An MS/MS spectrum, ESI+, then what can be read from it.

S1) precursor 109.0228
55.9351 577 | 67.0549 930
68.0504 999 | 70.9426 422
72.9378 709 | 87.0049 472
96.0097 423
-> Likely inorganic or metal-containing ion. This scan alone may not settle the call. (p = 0.78). Retention 11.3 min.

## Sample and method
Species: Mus musculus domesticus
MS platform: Q Exactive
This injection: material: serum
Project: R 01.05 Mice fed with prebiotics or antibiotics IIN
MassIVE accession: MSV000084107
